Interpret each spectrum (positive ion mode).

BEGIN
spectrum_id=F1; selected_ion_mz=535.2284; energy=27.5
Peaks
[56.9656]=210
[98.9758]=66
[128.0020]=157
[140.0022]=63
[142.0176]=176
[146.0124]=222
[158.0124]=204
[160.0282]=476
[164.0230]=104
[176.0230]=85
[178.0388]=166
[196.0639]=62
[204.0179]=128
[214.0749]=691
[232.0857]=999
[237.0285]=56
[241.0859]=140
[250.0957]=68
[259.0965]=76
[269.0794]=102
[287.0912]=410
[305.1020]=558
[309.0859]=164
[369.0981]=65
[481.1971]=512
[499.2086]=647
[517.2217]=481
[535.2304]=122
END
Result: Mass differences fit 2 H2O to 499.2086, 3 H2O to 481.1971.

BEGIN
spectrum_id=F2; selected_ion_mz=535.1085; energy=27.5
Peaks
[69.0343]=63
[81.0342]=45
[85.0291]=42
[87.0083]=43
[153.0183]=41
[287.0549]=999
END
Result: Likely UNII-Y21Y84KXUM, O=C(O)CC(=O)OCC1OC(Oc2c(-c3ccc(O)cc3)oc3cc(O)cc(O)c3c2=O)C(O)C(O)C1O or a close isomer (C24H22O14, [M+H]+). Class: Flavonoids. (p = 0.75).
Possible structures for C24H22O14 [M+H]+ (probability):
UNII-Y21Y84KXUM, O=C(O)CC(=O)OCC1OC(Oc2c(-c3ccc(O)cc3)oc3cc(O)cc(O)c3c2=O)C(O)C(O)C1O, p=75%
not listed, p=25%

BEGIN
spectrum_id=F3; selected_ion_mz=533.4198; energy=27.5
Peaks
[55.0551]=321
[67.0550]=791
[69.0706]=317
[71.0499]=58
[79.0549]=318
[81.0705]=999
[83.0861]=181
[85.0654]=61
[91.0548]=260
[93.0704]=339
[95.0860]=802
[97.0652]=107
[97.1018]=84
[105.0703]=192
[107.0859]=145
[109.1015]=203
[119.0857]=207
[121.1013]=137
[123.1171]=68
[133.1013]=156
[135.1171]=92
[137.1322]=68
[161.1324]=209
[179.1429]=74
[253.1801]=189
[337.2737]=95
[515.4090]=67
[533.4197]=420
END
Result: Ion formula probably C33H57O5+.

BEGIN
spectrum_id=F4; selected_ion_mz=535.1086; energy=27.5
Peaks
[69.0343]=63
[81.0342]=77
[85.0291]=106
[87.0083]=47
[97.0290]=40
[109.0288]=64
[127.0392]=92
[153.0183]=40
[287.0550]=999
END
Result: Likely UNII-Y21Y84KXUM, O=C(O)CC(=O)OCC1OC(Oc2c(-c3ccc(O)cc3)oc3cc(O)cc(O)c3c2=O)C(O)C(O)C1O or a close isomer (C24H22O14, [M+H]+). Class: Flavonoids. (p = 0.75).
Possible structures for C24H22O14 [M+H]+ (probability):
UNII-Y21Y84KXUM, O=C(O)CC(=O)OCC1OC(Oc2c(-c3ccc(O)cc3)oc3cc(O)cc(O)c3c2=O)C(O)C(O)C1O, p=75%
not listed, p=25%

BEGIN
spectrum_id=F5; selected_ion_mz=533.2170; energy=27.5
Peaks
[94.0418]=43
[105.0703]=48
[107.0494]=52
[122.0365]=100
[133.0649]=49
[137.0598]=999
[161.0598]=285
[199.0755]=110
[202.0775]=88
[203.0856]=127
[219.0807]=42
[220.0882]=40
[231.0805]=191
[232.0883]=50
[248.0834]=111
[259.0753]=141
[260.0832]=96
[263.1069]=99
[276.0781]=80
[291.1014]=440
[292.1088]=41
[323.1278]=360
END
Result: Ion formula probably C31H33O8+. (p = 0.63).

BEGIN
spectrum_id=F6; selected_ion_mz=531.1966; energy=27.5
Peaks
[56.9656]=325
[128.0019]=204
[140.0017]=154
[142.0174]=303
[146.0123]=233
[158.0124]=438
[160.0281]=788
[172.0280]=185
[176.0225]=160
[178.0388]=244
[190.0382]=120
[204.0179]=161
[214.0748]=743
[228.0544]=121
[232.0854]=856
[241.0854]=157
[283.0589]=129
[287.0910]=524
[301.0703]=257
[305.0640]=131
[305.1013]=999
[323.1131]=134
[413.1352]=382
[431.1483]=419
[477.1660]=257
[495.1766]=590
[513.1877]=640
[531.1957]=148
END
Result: Mass differences fit H2O to 513.1877, 2 H2O to 495.1766, 3 H2O to 477.1660.

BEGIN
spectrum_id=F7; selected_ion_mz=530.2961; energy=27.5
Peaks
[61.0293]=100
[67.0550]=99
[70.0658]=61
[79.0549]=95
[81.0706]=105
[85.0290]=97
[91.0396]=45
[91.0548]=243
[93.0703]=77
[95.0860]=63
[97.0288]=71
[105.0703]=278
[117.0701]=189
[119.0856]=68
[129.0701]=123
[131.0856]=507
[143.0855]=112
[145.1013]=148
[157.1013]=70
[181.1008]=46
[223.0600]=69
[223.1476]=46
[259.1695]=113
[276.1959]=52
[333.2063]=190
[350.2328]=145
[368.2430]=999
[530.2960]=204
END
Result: Mass differences fit C6H10O5 to 368.2430, C6H12O6 to 350.2328. Ion formula probably C26H44NO10+. (p = 0.62).

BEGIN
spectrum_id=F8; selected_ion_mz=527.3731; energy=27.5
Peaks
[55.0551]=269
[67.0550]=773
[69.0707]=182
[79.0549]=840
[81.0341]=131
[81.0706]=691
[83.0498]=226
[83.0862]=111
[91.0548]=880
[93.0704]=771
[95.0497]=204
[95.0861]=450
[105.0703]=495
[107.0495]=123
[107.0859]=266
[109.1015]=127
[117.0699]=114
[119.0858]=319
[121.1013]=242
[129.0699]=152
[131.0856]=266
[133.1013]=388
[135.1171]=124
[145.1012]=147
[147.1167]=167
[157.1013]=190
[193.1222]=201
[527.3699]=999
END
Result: Low-mass fragments fit 105.0703 C8H9+, 95.0861 C7H11+, 93.0704 C7H9+.

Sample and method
Organism listed for the study: Hemerocallis fulva
MS platform: Q Exactive
Title: Reference metabolome of Hemerocallis fulva, several tissues, redundant spectra removed
